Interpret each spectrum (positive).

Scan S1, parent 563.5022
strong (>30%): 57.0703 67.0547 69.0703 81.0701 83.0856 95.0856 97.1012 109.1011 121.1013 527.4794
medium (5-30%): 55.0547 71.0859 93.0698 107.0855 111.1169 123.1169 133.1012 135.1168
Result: Tentative composition C36H67O4+. Confidence 0.90. RT = 566 s.
Peak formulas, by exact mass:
  55.0547: C4H7+
  57.0703: C4H9+
  67.0547: C5H7+
  69.0703: C5H9+
  71.0859: C5H11+
  81.0701: C6H9+
  83.0856: C6H11+
  93.0698: C7H9+
  95.0856: C7H11+
  97.1012: C7H13+
  107.0855: C8H11+
  109.1011: C8H13+
  111.1169: C8H15+
  121.1013: C9H13+
  123.1169: C9H15+
  133.1012: C10H13+
  135.1168: C10H15+

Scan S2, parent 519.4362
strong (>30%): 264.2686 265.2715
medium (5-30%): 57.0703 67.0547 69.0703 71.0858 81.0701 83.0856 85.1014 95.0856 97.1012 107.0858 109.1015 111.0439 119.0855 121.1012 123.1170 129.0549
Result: Low-mass fragments fit 129.0549 C6H9O3+, 123.1170 C9H15+, 121.1012 C9H13+, 119.0855 C9H11+, 111.0439 C6H7O2+, 109.1015 C8H13+, 107.0858 C8H11+, 97.1012 C7H13+, 95.0856 C7H11+, 85.1014 C6H13+, 83.0856 C6H11+, 81.0701 C6H9+, 71.0858 C5H11+, 69.0703 C5H9+, 67.0547 C5H7+, 57.0703 C4H9+. No formula scored well. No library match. RT = 570 s

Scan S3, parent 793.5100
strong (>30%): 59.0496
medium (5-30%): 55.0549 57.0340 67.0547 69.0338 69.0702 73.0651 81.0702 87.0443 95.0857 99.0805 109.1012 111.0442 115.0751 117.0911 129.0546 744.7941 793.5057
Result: Low-mass fragments fit 129.0546 C6H9O3+, 117.0911 C6H13O2+, 111.0442 C6H7O2+, 109.1012 C8H13+, 99.0805 C6H11O+, 95.0857 C7H11+, 87.0443 C4H7O2+, 81.0702 C6H9+, 73.0651 C4H9O+, 69.0702 C5H9+, 69.0338 C4H5O+, 67.0547 C5H7+, 59.0496 C3H7O+, 57.0340 C3H5O+, 55.0549 C4H7+. No formula scored well. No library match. RT = 572 s

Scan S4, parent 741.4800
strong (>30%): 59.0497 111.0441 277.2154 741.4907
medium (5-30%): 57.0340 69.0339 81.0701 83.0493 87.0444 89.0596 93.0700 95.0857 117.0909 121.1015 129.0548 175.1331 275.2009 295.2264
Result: Low-mass fragments fit 129.0548 C6H9O3+, 121.1015 C9H13+, 117.0909 C6H13O2+, 111.0441 C6H7O2+, 95.0857 C7H11+, 93.0700 C7H9+, 89.0596 C4H9O2+, 87.0444 C4H7O2+, 83.0493 C5H7O+, 81.0701 C6H9+, 69.0339 C4H5O+, 59.0497 C3H7O+, 57.0340 C3H5O+. Commonly read as 89.0596 (polyethylene glycol unit), though other structures fit. Formula candidates: C40H69O12+ 0.20. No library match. RT = 572 s

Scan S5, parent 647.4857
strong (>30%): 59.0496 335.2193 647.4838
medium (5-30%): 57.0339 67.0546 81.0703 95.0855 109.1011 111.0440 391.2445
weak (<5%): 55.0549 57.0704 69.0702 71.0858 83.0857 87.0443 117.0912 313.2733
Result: Low-mass fragments fit 117.0912 C6H13O2+, 111.0440 C6H7O2+, 109.1011 C8H13+, 95.0855 C7H11+, 87.0443 C4H7O2+, 83.0857 C6H11+, 81.0703 C6H9+, 71.0858 C5H11+, 69.0702 C5H9+, 67.0546 C5H7+, 59.0496 C3H7O+, 57.0704 C4H9+, 57.0339 C3H5O+, 55.0549 C4H7+. Formula candidates: C37H68NaO7+ 0.08. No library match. RT = 573 s

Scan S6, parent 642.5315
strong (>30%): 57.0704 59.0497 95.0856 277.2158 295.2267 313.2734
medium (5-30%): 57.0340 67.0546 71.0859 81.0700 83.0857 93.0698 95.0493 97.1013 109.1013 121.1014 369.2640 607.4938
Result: Losses from the precursor: H2O + NH3 to 607.4938. Formula candidates: C37H72NO7+ 0.56. Under C37H72NO7+: peaks explained: 607.4938 C37H67O6+, 369.2640 C21H37O5+, 313.2734 C19H37O3+, 295.2267 C18H31O3+, 277.2158 C18H29O2+, 121.1014 C9H13+, 109.1013 C8H13+, 97.1013 C7H13+, 95.0856 C7H11+, 95.0493 C6H7O+, 93.0698 C7H9+, 83.0857 C6H11+, 81.0700 C6H9+, 71.0859 C5H11+, 67.0546 C5H7+, 59.0497 C3H7O+, 57.0704 C4H9+, 57.0340 C3H5O+. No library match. RT = 573 s

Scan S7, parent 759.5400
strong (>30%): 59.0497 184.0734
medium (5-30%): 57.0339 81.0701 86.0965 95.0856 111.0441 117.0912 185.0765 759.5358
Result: Low-mass fragments fit 117.0912 C6H13O2+, 111.0441 C6H7O2+, 95.0856 C7H11+, 86.0965 C5H12N+, 81.0701 C6H9+, 59.0497 C3H7O+, 57.0339 C3H5O+. No formula scored well. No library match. RT = 573 s

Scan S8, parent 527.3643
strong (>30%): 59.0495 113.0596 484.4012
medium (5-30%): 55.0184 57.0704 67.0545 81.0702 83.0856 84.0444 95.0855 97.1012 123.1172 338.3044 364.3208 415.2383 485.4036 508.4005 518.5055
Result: Low-mass fragments fit 123.1172 C9H15+, 113.0596 C6H9O2+, 97.1012 C7H13+, 95.0855 C7H11+, 84.0444 C4H6NO+, 83.0856 C6H11+, 81.0702 C6H9+, 67.0545 C5H7+, 59.0495 C3H7O+, 57.0704 C4H9+, 55.0184 C3H3O+. No formula scored well. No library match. RT = 576 s

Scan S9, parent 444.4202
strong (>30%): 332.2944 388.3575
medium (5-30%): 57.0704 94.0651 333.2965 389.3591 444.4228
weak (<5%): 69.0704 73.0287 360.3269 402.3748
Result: Tentative composition C30H54NO+. Confidence 0.81. RT = 579 s.
Peak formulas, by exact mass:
  57.0704: C4H9+
  94.0651: C6H8N+
  332.2944: C22H38NO+
  360.3269: C24H42NO+ loss of C6H12
  388.3575: C26H46NO+ loss of C4H8
  444.4228: precursor

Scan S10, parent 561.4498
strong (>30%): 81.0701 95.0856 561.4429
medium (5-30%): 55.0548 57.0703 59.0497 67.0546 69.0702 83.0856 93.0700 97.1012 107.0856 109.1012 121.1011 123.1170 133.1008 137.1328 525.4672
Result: Formula candidates: C35H61O5+ 0.75. Under C35H61O5+: fragments: 137.1328 C10H17+, 133.1008 C10H13+, 123.1170 C9H15+, 121.1011 C9H13+, 109.1012 C8H13+, 107.0856 C8H11+, 97.1012 C7H13+, 95.0856 C7H11+, 93.0700 C7H9+, 83.0856 C6H11+, 81.0701 C6H9+, 69.0702 C5H9+, 67.0546 C5H7+, 59.0497 C3H7O+, 57.0703 C4H9+, 55.0548 C4H7+. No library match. RT = 582 s

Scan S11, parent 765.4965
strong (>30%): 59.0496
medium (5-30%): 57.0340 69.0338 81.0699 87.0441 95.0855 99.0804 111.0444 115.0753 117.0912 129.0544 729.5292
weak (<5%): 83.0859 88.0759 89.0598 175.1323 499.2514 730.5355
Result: Low-mass fragments fit 117.0912 C6H13O2+, 115.0753 C6H11O2+, 111.0444 C6H7O2+, 99.0804 C6H11O+, 95.0855 C7H11+, 87.0441 C4H7O2+, 81.0699 C6H9+, 69.0338 C4H5O+, 59.0496 C3H7O+, 57.0340 C3H5O+. No formula scored well. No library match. RT = 582 s

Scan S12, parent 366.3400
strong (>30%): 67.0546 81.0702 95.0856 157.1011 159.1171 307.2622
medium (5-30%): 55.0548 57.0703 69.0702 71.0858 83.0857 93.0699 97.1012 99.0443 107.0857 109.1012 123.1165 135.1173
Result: Low-mass fragments fit 159.1171 C12H15+, 157.1011 C12H13+, 135.1173 C10H15+, 123.1165 C9H15+, 109.1012 C8H13+, 107.0857 C8H11+, 99.0443 C5H7O2+, 97.1012 C7H13+, 95.0856 C7H11+, 93.0699 C7H9+, 83.0857 C6H11+, 81.0702 C6H9+, 71.0858 C5H11+, 69.0702 C5H9+, 67.0546 C5H7+, 57.0703 C4H9+, 55.0548 C4H7+. No formula scored well. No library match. RT = 585 s

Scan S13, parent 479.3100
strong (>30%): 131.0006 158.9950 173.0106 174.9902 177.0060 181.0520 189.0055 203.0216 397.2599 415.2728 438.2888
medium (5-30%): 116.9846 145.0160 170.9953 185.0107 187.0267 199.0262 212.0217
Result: No formula scored well. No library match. RT = 585 s

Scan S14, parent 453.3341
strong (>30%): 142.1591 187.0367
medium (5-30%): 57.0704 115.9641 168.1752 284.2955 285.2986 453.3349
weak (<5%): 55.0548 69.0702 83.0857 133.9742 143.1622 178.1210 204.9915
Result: Tentative composition C28H46NaO3+. Another ion of the same compound would help confirm this. Confidence 0.65. RT = 586 s.
Peak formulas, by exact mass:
  57.0704: C4H9+
  187.0367: C9H8NaO3+
  453.3349: precursor

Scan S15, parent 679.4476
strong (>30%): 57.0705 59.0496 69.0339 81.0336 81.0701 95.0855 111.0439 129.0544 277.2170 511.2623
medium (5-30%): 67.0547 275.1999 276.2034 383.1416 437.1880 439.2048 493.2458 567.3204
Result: Low-mass fragments fit 129.0544 C6H9O3+, 111.0439 C6H7O2+, 95.0855 C7H11+, 81.0701 C6H9+, 81.0336 C5H5O+, 69.0339 C4H5O+, 67.0547 C5H7+, 59.0496 C3H7O+, 57.0705 C4H9+. No formula scored well. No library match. RT = 587 s

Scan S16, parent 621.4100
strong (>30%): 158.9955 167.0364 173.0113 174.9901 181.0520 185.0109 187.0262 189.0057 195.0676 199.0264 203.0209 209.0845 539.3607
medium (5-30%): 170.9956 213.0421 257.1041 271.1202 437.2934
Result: Tentative composition C34H57N2O8+. Another ion of the same compound would help confirm this. Confidence 0.56. RT = 589 s.
Peak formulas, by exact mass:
  181.0520: C12H7NO+•
  195.0676: C13H9NO+•
  209.0845: C14H11NO+•
  213.0421: C12H7NO3+•
  257.1041: C15H15NO3+•
  271.1202: C16H17NO3+•
  539.3607: C33H49NO5+•

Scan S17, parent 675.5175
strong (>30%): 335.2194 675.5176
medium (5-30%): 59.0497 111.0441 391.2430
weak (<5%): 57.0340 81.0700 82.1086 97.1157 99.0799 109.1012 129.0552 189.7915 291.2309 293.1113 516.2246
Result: Low-mass fragments fit 129.0552 C6H9O3+, 111.0441 C6H7O2+, 109.1012 C8H13+, 81.0700 C6H9+, 59.0497 C3H7O+, 57.0340 C3H5O+. No formula scored well. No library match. RT = 589 s

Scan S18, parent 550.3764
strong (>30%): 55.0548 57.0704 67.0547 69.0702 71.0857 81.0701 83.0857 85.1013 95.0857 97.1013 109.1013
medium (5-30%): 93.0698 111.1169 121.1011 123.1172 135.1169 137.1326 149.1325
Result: Low-mass fragments fit 149.1325 C11H17+, 137.1326 C10H17+, 135.1169 C10H15+, 123.1172 C9H15+, 121.1011 C9H13+, 111.1169 C8H15+, 109.1013 C8H13+, 97.1013 C7H13+, 95.0857 C7H11+, 93.0698 C7H9+, 85.1013 C6H13+, 83.0857 C6H11+, 81.0701 C6H9+, 71.0857 C5H11+, 69.0702 C5H9+, 67.0547 C5H7+, 57.0704 C4H9+, 55.0548 C4H7+. Formula candidates: C28H56NO7S+ 0.14. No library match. RT = 592 s

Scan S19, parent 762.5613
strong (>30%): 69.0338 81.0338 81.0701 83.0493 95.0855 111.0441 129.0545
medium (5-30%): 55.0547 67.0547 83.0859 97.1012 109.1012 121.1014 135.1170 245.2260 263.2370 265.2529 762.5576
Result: Low-mass fragments fit 135.1170 C10H15+, 129.0545 C6H9O3+, 121.1014 C9H13+, 111.0441 C6H7O2+, 109.1012 C8H13+, 97.1012 C7H13+, 95.0855 C7H11+, 83.0859 C6H11+, 83.0493 C5H7O+, 81.0701 C6H9+, 81.0338 C5H5O+, 69.0338 C4H5O+, 67.0547 C5H7+, 55.0547 C4H7+. No formula scored well. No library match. RT = 593 s

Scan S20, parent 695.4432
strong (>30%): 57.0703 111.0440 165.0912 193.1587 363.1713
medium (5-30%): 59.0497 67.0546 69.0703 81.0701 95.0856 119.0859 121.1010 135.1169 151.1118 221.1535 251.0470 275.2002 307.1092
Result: Low-mass fragments fit 151.1118 C10H15O+, 135.1169 C10H15+, 121.1010 C9H13+, 119.0859 C9H11+, 111.0440 C6H7O2+, 95.0856 C7H11+, 81.0701 C6H9+, 69.0703 C5H9+, 67.0546 C5H7+, 59.0497 C3H7O+, 57.0703 C4H9+. Formula candidates: C42H64O6P+ 0.26. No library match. RT = 593 s

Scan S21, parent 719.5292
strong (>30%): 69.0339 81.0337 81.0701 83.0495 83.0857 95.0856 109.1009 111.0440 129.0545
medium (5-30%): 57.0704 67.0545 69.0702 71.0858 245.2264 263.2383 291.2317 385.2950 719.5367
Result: Formula candidates: C39H75O11+ 0.75. The first would be C39H74O11 as [M+H]+. Under C39H75O11+: fragments: 385.2950 C22H41O5+, 291.2317 C19H31O2+, 245.2264 C18H29+, 129.0545 C6H9O3+, 111.0440 C6H7O2+, 109.1009 C8H13+, 95.0856 C7H11+, 83.0857 C6H11+, 83.0495 C5H7O+, 81.0701 C6H9+, 81.0337 C5H5O+, 71.0858 C5H11+, 69.0702 C5H9+, 69.0339 C4H5O+, 67.0545 C5H7+, 57.0704 C4H9+. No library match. RT = 593 s

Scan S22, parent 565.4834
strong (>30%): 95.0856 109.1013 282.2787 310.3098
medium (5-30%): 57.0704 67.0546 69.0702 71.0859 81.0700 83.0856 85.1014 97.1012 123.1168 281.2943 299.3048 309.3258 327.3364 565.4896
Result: The ion is C35H65O5+. Much of the strong signal is not assigned to this ion. RT = 594 s

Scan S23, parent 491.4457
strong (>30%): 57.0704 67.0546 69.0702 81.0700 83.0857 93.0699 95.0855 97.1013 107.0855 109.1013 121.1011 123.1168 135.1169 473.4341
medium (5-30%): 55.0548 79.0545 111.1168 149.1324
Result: A weak lead: FA 32:3;O, C32H58O3, [M+H]+. Confidence 0.69. RT = 595 s.
Peak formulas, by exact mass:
  55.0548: C4H7+
  57.0704: C4H9+
  67.0546: C5H7+
  69.0702: C5H9+
  79.0545: C6H7+
  81.0700: C6H9+
  83.0857: C6H11+
  93.0699: C7H9+
  95.0855: C7H11+
  97.1013: C7H13+
  107.0855: C8H11+
  109.1013: C8H13+
  111.1168: C8H15+
  121.1011: C9H13+
  123.1168: C9H15+
  135.1169: C10H15+
  149.1324: C11H17+
  473.4341: C32H57O2+ loss of H2O

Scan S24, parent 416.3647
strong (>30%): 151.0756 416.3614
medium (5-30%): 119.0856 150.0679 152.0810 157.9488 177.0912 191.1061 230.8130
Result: Low-mass fragments fit 119.0856 C9H11+. Formula candidates: C24H51NO2P+ 0.18. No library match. RT = 595 s

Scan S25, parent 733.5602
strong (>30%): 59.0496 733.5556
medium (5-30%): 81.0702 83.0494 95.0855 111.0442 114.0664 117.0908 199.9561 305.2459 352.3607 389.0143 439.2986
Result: Low-mass fragments fit 111.0442 C6H7O2+, 95.0855 C7H11+, 83.0494 C5H7O+, 81.0702 C6H9+, 59.0496 C3H7O+. No formula scored well. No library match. RT = 597 s

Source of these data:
Sample origin: Mus musculus
Mass spectrometer: Q Exactive
Strain: C57BL/6N
Extract: methanol-water (4:1)
Method: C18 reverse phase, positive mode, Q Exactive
Health: healthy
Material: serum
Treatment: control (no sleep deprivation)
Project: ONR Primary - plasma
Repository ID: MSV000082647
